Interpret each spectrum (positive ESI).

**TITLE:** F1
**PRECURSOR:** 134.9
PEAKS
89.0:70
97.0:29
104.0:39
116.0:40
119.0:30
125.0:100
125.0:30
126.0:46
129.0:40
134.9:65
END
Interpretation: Reads as inorganic or metal-containing ion. Estimated probability 0.65. Retention 4.9 min.

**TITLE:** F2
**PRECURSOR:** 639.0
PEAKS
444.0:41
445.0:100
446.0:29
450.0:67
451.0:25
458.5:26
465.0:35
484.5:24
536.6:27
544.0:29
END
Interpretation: Reads as inorganic or metal-containing ion. Estimated probability 0.65. Retention 6.6 min.

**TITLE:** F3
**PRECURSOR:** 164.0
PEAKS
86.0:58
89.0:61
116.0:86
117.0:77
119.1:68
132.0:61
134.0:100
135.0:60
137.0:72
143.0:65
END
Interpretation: Reads as inorganic or metal-containing ion. Estimated probability 0.65. Retention 9.4 min.

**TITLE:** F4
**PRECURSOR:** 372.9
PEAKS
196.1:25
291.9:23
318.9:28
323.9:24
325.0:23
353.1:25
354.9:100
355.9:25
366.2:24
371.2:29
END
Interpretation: Reads as inorganic or metal-containing ion. Estimated probability 0.65. Retention 10.1 min.

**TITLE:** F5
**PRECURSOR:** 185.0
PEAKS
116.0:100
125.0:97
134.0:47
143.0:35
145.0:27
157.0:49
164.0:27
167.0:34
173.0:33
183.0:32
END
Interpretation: Reads as inorganic or metal-containing ion. Estimated probability 0.65. Retention 10.3 min.

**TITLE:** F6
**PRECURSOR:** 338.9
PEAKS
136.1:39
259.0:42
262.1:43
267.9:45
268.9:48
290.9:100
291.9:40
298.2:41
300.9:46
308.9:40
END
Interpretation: Reads as inorganic or metal-containing ion. Estimated probability 0.65. Retention 11.2 min.

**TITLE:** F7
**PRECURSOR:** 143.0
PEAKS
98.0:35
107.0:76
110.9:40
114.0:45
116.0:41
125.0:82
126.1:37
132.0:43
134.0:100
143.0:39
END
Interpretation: Reads as inorganic or metal-containing ion. Estimated probability 0.80. Retention 11.4 min.

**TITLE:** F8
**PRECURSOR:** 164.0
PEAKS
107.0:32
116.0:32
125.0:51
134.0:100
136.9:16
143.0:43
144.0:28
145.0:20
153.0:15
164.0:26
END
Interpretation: Reads as inorganic or metal-containing ion. Estimated probability 0.80. Retention 12.6 min.

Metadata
Organism: Mus musculus
Mass spectrometer: maXis
Sample metadata: material: cecum
Dataset: Autism MIA mouse model 20140808
Keywords: proteomics
Accession: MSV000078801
